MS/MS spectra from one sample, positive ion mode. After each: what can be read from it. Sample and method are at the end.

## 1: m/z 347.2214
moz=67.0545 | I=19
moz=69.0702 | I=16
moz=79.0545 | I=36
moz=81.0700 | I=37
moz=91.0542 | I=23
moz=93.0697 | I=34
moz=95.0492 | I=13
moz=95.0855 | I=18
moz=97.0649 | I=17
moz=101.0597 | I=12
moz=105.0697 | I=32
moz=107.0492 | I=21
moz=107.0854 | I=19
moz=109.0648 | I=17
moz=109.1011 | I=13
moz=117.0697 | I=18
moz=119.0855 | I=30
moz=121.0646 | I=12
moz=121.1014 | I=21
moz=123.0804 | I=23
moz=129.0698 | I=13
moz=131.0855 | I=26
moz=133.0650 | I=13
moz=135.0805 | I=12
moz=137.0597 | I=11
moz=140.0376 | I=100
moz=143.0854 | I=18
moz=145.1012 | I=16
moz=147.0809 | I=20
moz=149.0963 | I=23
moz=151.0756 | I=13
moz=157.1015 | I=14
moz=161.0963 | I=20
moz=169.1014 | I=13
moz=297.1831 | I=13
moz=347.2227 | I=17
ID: Composition C21H31O4+; not identified further. Retention 195 s.
Peak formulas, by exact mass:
- 67.0545 C5H7+
- 69.0702 C5H9+
- 79.0545 C6H7+
- 81.0700 C6H9+
- 91.0542 C7H7+
- 93.0697 C7H9+
- 95.0492 C6H7O+
- 95.0855 C7H11+
- 97.0649 C6H9O+
- 101.0597 C5H9O2+
- 105.0697 C8H9+
- 107.0492 C7H7O+
- 107.0854 C8H11+
- 109.0648 C7H9O+
- 109.1011 C8H13+
- 117.0697 C9H9+
- 119.0855 C9H11+
- 121.0646 C8H9O+
- 121.1014 C9H13+
- 123.0804 C8H11O+
- 129.0698 C10H9+
- 131.0855 C10H11+
- 133.0650 C9H9O+
- 135.0805 C9H11O+
- 137.0597 C8H9O2+
- 143.0854 C11H11+
- 145.1012 C11H13+
- 147.0809 C10H11O+
- 149.0963 C10H13O+
- 151.0756 C9H11O2+
- 157.1015 C12H13+
- 161.0963 C11H13O+
- 169.1014 C13H13+
- 347.2227 precursor

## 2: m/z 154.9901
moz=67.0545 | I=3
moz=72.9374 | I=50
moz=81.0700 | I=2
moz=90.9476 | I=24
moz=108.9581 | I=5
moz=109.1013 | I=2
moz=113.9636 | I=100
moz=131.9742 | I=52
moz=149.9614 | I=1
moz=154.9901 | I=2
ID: Likely inorganic or metal-containing ion. Retention 200 s.

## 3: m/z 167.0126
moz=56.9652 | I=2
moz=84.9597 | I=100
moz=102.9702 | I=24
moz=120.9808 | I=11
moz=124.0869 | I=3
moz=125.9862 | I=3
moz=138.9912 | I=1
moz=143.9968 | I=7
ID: Likely inorganic or metal-containing ion. Retention 201 s.

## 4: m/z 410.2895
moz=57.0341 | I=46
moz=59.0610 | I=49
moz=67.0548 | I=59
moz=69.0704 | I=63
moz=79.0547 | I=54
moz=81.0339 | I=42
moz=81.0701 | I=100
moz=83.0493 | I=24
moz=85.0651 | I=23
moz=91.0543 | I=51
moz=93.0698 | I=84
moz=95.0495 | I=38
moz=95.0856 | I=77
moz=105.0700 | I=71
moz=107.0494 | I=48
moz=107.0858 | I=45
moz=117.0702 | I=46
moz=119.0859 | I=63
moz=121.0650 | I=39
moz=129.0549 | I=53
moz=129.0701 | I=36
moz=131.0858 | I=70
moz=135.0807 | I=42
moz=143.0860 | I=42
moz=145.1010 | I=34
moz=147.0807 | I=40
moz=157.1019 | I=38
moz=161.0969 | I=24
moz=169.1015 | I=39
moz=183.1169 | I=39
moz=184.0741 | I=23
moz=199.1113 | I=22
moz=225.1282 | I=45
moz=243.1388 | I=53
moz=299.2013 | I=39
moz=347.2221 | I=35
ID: C23H40NO5+; most likely C23H36O5 as [M+NH4]+. No structure assigned. Retention 205 s.
Peak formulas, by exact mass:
- 57.0341 C3H5O+
- 67.0548 C5H7+
- 69.0704 C5H9+
- 79.0547 C6H7+
- 81.0339 C5H5O+
- 81.0701 C6H9+
- 83.0493 C5H7O+
- 85.0651 C5H9O+
- 91.0543 C7H7+
- 93.0698 C7H9+
- 95.0495 C6H7O+
- 95.0856 C7H11+
- 105.0700 C8H9+
- 107.0494 C7H7O+
- 107.0858 C8H11+
- 117.0702 C9H9+
- 119.0859 C9H11+
- 121.0650 C8H9O+
- 129.0549 C6H9O3+
- 129.0701 C10H9+
- 131.0858 C10H11+
- 135.0807 C9H11O+
- 143.0860 C11H11+
- 145.1010 C11H13+
- 147.0807 C10H11O+
- 157.1019 C12H13+
- 161.0969 C11H13O+
- 169.1015 C13H13+
- 183.1169 C14H15+
- 199.1113 C14H15O+
- 225.1282 C16H17O+
- 299.2013 C20H27O2+
- 347.2221 C21H31O4+ (C2H9NO lost)
Candidates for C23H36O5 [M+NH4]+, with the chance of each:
- Viprostol, C=CC(O)(CC=CC1C(O)CC(=O)C1CC=CCCCC(=O)OC)CCCC 17%
- not listed 83%

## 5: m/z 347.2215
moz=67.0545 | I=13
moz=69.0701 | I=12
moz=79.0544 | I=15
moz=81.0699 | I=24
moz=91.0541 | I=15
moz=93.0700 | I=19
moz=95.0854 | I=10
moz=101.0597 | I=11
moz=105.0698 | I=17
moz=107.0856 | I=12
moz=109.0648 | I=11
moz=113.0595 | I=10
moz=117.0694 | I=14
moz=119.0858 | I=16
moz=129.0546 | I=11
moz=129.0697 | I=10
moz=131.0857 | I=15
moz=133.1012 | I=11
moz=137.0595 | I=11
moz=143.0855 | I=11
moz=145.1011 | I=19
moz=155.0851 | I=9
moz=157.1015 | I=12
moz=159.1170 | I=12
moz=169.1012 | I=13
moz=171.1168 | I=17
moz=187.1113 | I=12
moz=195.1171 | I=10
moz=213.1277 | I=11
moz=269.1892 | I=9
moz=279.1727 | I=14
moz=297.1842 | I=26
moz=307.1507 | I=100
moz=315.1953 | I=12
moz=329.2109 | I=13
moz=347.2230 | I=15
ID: Composition C21H31O4+; not identified further. Retention 206 s.
Peak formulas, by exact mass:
- 67.0545 C5H7+
- 69.0701 C5H9+
- 79.0544 C6H7+
- 81.0699 C6H9+
- 91.0541 C7H7+
- 93.0700 C7H9+
- 95.0854 C7H11+
- 101.0597 C5H9O2+
- 105.0698 C8H9+
- 107.0856 C8H11+
- 109.0648 C7H9O+
- 113.0595 C6H9O2+
- 117.0694 C9H9+
- 119.0858 C9H11+
- 129.0546 C6H9O3+
- 129.0697 C10H9+
- 131.0857 C10H11+
- 133.1012 C10H13+
- 137.0595 C8H9O2+
- 143.0855 C11H11+
- 145.1011 C11H13+
- 155.0851 C12H11+
- 157.1015 C12H13+
- 159.1170 C12H15+
- 169.1012 C13H13+
- 171.1168 C13H15+
- 187.1113 C13H15O+
- 213.1277 C15H17O+
- 269.1892 C19H25O+ (C2H6O3 lost)
- 297.1842 C20H25O2+ (CH6O2 lost)
- 315.1953 C20H27O3+ (CH4O lost)
- 329.2109 C21H29O3+ (H2O lost)
- 347.2230 precursor

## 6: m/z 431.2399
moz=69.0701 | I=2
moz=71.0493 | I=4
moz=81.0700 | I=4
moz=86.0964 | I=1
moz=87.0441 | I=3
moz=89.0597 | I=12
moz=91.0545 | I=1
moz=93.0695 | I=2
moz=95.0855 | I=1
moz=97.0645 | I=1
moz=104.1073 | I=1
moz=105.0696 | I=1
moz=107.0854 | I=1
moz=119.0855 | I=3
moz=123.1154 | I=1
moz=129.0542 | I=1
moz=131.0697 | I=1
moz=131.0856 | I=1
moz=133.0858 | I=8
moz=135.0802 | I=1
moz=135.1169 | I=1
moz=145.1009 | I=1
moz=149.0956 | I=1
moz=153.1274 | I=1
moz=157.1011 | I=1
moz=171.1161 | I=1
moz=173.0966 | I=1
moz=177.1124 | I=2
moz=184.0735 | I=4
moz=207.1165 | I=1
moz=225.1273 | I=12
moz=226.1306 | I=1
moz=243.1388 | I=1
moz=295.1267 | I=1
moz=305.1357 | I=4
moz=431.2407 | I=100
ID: Candidate ion formulas, none certain: C23H36NaO6+ (score 0.19, explains 100%). Small ions: 171.1161 C13H15+, 157.1011 C12H13+, 153.1274 C10H17O+, 145.1009 C11H13+, 135.1169 C10H15+, 133.0858 C6H13O3+, 131.0856 C10H11+, 119.0855 C9H11+, 107.0854 C8H11+, 105.0696 C8H9+, 104.1073 C5H14NO+, 95.0855 C7H11+, 93.0695 C7H9+, 91.0545 C7H7+, 89.0597 C4H9O2+, 87.0441 C4H7O2+, 86.0964 C5H12N+, 81.0700 C6H9+, 71.0493 C4H7O+, 69.0701 C5H9+. Possible markers: 133.0858 (polyethylene glycol unit), 89.0597 (polyethylene glycol unit). Retention 208 s.

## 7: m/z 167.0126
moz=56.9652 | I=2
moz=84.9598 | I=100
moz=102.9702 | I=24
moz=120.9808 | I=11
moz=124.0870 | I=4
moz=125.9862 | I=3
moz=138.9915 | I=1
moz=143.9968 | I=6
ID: Likely inorganic or metal-containing ion. Retention 212 s.

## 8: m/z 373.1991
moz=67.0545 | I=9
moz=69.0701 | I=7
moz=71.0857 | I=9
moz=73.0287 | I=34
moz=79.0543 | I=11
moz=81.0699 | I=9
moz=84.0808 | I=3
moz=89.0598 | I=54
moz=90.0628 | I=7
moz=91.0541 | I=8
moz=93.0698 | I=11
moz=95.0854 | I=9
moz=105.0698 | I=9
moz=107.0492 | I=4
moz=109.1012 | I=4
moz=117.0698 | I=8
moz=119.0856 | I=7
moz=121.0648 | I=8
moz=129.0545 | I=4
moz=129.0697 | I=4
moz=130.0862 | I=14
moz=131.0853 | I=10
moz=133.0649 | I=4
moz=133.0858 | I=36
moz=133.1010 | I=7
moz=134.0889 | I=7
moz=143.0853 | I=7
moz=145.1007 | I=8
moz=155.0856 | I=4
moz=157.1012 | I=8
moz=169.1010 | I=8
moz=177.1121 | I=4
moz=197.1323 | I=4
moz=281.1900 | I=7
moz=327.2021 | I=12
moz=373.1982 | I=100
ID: Tentative composition C20H30NaO5+. Retention 215 s.
Peak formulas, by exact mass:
- 67.0545 C5H7+
- 69.0701 C5H9+
- 71.0857 C5H11+
- 73.0287 C3H5O2+
- 79.0543 C6H7+
- 81.0699 C6H9+
- 91.0541 C7H7+
- 93.0698 C7H9+
- 95.0854 C7H11+
- 105.0698 C8H9+
- 107.0492 C7H7O+
- 109.1012 C8H13+
- 117.0698 C9H9+
- 119.0856 C9H11+
- 121.0648 C8H9O+
- 129.0545 C6H9O3+
- 129.0697 C10H9+
- 131.0853 C10H11+
- 133.0649 C9H9O+
- 133.1010 C10H13+
- 143.0853 C11H11+
- 145.1007 C11H13+
- 155.0856 C12H11+
- 157.1012 C12H13+
- 169.1010 C13H13+
- 197.1323 C15H17+
- 281.1900 C20H25O+ (H5NaO4 lost)
- 373.1982 precursor

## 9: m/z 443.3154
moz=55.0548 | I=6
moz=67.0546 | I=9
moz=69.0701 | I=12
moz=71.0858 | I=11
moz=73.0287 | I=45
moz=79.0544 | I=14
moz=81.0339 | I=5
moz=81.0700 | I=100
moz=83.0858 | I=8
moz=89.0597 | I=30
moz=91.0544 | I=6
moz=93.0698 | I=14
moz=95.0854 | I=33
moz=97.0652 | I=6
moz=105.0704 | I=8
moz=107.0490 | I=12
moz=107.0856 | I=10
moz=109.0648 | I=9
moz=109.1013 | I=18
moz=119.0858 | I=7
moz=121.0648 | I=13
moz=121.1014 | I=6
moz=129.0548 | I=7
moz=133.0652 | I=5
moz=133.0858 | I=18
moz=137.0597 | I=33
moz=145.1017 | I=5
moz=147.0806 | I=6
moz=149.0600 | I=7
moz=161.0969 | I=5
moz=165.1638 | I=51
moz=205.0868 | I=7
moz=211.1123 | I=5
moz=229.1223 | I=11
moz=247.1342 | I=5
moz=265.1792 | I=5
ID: Tentative composition C28H43O4+. Retention 217 s.
Peak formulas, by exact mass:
- 55.0548 C4H7+
- 67.0546 C5H7+
- 69.0701 C5H9+
- 71.0858 C5H11+
- 73.0287 C3H5O2+
- 79.0544 C6H7+
- 81.0339 C5H5O+
- 81.0700 C6H9+
- 83.0858 C6H11+
- 91.0544 C7H7+
- 93.0698 C7H9+
- 95.0854 C7H11+
- 97.0652 C6H9O+
- 105.0704 C8H9+
- 107.0490 C7H7O+
- 107.0856 C8H11+
- 109.0648 C7H9O+
- 109.1013 C8H13+
- 119.0858 C9H11+
- 121.0648 C8H9O+
- 121.1014 C9H13+
- 129.0548 C6H9O3+
- 133.0652 C9H9O+
- 137.0597 C8H9O2+
- 145.1017 C11H13+
- 147.0806 C10H11O+
- 149.0600 C9H9O2+
- 161.0969 C11H13O+
- 165.1638 C12H21+
- 205.0868 C12H13O3+
- 211.1123 C15H15O+
- 229.1223 C15H17O2+
- 265.1792 C16H25O3+

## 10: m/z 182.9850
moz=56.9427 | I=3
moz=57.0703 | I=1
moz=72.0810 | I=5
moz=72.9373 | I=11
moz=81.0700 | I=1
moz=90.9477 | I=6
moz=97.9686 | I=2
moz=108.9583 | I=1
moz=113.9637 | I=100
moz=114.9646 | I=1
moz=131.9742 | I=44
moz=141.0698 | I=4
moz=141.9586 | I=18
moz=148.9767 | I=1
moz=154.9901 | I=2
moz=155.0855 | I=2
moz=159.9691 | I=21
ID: Likely inorganic or metal-containing ion. Retention 220 s.

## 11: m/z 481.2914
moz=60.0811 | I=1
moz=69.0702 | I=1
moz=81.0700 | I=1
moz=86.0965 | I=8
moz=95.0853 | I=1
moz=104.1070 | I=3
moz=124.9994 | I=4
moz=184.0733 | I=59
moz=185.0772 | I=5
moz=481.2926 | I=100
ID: Small ions: 104.1070 C5H14NO+, 86.0965 C5H12N+. Retention 225 s.

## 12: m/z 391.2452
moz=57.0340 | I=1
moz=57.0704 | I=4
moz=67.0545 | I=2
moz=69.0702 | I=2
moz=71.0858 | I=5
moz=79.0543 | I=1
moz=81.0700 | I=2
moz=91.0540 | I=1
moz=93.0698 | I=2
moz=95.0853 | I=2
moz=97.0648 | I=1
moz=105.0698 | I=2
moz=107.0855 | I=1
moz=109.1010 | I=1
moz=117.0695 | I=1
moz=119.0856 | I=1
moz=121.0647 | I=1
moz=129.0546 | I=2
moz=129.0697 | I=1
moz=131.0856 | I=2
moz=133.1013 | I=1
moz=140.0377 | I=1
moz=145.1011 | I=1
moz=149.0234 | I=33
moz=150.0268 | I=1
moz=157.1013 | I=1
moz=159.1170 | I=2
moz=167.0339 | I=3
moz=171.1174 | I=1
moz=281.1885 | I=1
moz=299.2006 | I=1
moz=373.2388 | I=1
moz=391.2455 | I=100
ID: C21H36NaO5+; most likely C21H36O5 as [M+Na]+. No structure assigned. Retention 225 s.
Peak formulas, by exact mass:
- 57.0704 C4H9+
- 67.0545 C5H7+
- 69.0702 C5H9+
- 71.0858 C5H11+
- 79.0543 C6H7+
- 81.0700 C6H9+
- 91.0540 C7H7+
- 93.0698 C7H9+
- 95.0853 C7H11+
- 105.0698 C8H9+
- 107.0855 C8H11+
- 129.0546 C6H9O3+
- 131.0856 C10H11+
- 145.1011 C11H13+
- 149.0234 C8H5O3+
- 157.1013 C12H13+
- 159.1170 C12H15+
- 167.0339 C8H7O4+
- 171.1174 C13H15+
- 391.2455 precursor

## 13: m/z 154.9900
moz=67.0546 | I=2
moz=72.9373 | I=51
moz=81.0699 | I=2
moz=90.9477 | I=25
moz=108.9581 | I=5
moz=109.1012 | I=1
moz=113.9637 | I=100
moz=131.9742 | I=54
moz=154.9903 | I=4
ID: Likely inorganic or metal-containing ion. Retention 226 s.

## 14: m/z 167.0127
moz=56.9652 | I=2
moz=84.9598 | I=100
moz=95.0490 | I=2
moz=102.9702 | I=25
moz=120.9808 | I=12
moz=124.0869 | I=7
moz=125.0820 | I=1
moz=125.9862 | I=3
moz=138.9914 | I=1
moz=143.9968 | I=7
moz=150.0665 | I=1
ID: Likely inorganic or metal-containing ion. Retention 237 s.

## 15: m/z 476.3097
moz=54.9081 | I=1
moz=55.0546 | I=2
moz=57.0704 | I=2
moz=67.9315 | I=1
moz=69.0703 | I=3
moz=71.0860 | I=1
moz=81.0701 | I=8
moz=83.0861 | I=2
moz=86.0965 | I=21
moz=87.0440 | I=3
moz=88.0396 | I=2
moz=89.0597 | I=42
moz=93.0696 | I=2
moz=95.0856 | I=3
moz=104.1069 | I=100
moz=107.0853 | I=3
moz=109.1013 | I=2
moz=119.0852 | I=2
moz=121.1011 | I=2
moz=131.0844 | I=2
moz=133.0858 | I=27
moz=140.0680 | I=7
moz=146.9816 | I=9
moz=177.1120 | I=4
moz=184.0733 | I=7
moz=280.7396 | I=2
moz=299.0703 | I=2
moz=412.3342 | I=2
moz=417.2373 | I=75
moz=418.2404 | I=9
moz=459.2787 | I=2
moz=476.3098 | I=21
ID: Probably LPC O-14:0, C22H48NO6P, as [M+Na]+. Retention 239 s.
Peak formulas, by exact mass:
- 81.0701 C6H9+
- 86.0965 C5H12N+
- 104.1069 C5H14NO+
- 140.0680 C5H11NNaO2+
- 146.9816 C2H5NaO4P+
- 417.2373 C19H39NaO6P+ (C3H9N lost)
- 476.3098 precursor

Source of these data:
Source given for the study: environmental samples
Instrument: Q Exactive
Study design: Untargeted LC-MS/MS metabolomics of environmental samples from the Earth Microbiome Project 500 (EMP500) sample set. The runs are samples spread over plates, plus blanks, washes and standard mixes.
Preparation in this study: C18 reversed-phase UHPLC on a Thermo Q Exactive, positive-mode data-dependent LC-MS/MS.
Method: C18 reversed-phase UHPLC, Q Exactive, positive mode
Study: EMP 500 Metabolomics
Tags: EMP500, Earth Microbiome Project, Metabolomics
